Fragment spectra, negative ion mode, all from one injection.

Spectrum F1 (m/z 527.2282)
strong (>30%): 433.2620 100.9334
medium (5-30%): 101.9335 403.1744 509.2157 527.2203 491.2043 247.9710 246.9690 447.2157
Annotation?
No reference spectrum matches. No confident formula. The spectrum may be mixed. Retention time: 400 s. Collision energy 30.

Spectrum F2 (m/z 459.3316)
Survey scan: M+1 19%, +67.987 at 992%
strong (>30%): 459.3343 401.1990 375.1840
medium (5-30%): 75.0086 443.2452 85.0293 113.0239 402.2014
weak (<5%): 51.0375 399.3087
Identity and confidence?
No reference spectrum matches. No confident formula. Fragments with one fitting formula: 113.0239 C5H5O3-, 85.0293 C4H5O2-, 75.0086 C2H3O3-. Retention time: 407 s. Collision energy 30.

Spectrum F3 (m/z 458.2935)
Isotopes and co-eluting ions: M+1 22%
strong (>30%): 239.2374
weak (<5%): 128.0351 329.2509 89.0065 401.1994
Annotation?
Tentatively the lipid FA 18:1 amide of methionine (C23H43NO3S, [M+HCOO]-). This ion alone may not settle the call. Estimated probability 0.59. Retention time: 410 s. Collision energy 30.
Peaks: 239.2374 C16H31O-; 128.0351 C5H6NO3-

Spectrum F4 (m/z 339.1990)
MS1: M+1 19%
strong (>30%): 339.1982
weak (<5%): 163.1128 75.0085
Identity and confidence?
Best ion formula, uncertain: C19H31O3S-. This scan alone may not settle the call. Estimated probability 0.79. Retention time: 410 s. Collision energy 30.
Peaks: 339.1982 precursor; 163.1128 C11H15O-; 75.0085 C2H3O3-

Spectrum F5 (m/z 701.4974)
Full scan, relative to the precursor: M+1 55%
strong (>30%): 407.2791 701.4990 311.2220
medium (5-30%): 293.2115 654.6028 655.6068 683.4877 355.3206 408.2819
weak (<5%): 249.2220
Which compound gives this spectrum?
Best ion formula, uncertain: C42H69O8-. Class: Steroids and steroid derivatives. Estimated probability 0.82. Retention time: 418 s. Collision energy 30.
Peaks: 701.4990 precursor; 683.4877 C42H67O7- (H2O lost); 407.2791 C24H39O5-; 355.3206 C22H43O3-; 311.2220 C18H31O4-; 293.2115 C18H29O3-; 249.2220 C17H29O-

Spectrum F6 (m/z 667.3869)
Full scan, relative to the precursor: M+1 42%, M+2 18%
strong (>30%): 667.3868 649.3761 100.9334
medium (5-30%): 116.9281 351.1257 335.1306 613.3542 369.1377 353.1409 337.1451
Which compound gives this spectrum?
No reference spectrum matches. No confident formula. Losses from the precursor: H2O to 649.3761, 3 H2O to 613.3542. Retention time: 421 s. Collision energy 30.

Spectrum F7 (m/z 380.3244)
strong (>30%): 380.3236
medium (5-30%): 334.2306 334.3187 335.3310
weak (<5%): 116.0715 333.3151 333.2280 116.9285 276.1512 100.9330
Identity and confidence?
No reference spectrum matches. No confident formula. Losses from the precursor: CH2O2 to 334.3187. Fragments with one fitting formula: 116.0715 C5H10NO2-. The spectrum may be mixed. Retention time: 425 s. Collision energy 30.

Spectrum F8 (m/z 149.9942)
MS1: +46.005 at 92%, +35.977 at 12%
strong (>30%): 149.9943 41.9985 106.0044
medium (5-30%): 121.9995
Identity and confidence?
C5N3O3-; most likely C5HN3O3 as [M-H]-. No structure assigned. Estimated probability 0.82. Retention time: 435 s. Collision energy 30.
Peaks: 149.9943 precursor; 121.9995 C4N3O2- (CO lost); 106.0044 C4N3O- (CO2 lost)
Possible structures for C5HN3O3 [M-H]- (probability): [1,3]oxazolo[5,4-d]pyrimidine-2,5-dione, O=C1N=CC2=NC(=O)OC2=N1: 0.16; pyrrolo[3,4-d]imidazole-2,4,6-trione, O=c1nc2c(=O)[nH]c(=O)c-2n1: 0.06; none of these: 0.78

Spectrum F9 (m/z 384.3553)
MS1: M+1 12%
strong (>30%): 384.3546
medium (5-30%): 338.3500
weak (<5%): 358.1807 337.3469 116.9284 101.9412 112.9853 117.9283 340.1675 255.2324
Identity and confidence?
Composition C24H47O3-; not identified further. What was isolated is the M+1 isotope of that ion. Retention time: 439 s. Collision energy 30.

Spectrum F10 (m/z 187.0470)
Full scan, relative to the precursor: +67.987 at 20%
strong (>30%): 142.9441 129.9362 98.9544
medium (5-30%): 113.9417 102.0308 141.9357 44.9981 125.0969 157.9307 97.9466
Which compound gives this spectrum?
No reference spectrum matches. No confident formula. Retention time: 440 s. Collision energy 30.

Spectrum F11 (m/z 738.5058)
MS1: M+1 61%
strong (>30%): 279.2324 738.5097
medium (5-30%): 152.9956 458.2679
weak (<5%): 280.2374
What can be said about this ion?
C41H73NO8P-; most likely C41H74NO8P as [M-H]-. No structure assigned. Class: Glycerophospholipids. Estimated probability 1.00. Retention time: 441 s. Collision energy 30.
Peaks: 738.5097 precursor; 458.2679 C23H41NO6P-; 279.2324 C18H31O2-; 152.9956 C3H6O5P-
Possible structures for C41H74NO8P [M-H]- (probability): LNAPE 18:2/N-18:2, CCCCCC=CCC=CCCCCCCCC(=O)NCCOP(=O)(O)OCC(O)COC(=O)CCCCCCCC=CCC=CCCCCC: 0.30; none of these: 0.70

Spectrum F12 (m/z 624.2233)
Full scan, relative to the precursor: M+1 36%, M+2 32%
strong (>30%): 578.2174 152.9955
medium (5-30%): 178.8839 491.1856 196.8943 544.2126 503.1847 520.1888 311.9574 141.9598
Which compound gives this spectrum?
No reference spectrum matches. Ranked ion formulas (unconfirmed): C27H43ClNO11S- (78% of fragment height). Losses from the precursor: CH2O2 to 578.2174. Retention time: 446 s. Collision energy 30.

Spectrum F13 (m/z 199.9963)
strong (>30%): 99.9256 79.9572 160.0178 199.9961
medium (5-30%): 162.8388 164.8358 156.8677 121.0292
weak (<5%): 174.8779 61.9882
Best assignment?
Likely inorganic or metal-containing ion. Estimated probability 0.80. The spectrum may be mixed. Retention time: 449 s. Collision energy 30.

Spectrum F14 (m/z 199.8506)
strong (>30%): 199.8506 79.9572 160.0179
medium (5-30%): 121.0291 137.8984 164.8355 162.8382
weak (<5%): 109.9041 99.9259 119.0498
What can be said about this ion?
Likely inorganic or metal-containing ion. Estimated probability 0.80. The spectrum may be mixed. Retention time: 451 s. Collision energy 30.

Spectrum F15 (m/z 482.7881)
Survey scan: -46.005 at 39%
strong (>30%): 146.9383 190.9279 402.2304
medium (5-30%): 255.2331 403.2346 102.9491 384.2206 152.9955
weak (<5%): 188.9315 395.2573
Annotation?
Likely inorganic or metal-containing ion. Estimated probability 0.80. Retention time: 454 s. Collision energy 30.

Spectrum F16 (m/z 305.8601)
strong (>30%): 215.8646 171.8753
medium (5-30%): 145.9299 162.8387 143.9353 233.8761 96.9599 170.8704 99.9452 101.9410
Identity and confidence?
Likely inorganic or metal-containing ion. Estimated probability 0.80. The spectrum may be mixed. Retention time: 463 s. Collision energy 30.

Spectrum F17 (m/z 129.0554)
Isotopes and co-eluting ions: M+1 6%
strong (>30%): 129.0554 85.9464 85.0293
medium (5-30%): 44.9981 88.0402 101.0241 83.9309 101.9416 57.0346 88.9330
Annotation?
Composition C6H9O3-; not identified further. Estimated probability 1.00. Retention time: 467 s. Collision energy 30.
Peaks: 129.0554 precursor; 101.0241 C4H5O3- (C2H4 lost); 85.0293 C4H5O2- (C2H4O lost); 57.0346 C3H5O- (C3H4O2 lost); 44.9981 CHO2- (C5H8O lost)

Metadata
Organism or sample type: Mus musculus
Mass spectrometer: Thermo Orbitrap Exploris 120
Preparation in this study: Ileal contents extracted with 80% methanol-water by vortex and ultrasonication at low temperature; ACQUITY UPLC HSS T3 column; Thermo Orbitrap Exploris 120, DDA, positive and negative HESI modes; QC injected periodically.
Sample: treatment: sodium fluoride (gavage); time: 8 weeks; material: ileal contents; strain: C57BL/6J; dose: 24 mg/kg; extract: 80% methanol-water
Data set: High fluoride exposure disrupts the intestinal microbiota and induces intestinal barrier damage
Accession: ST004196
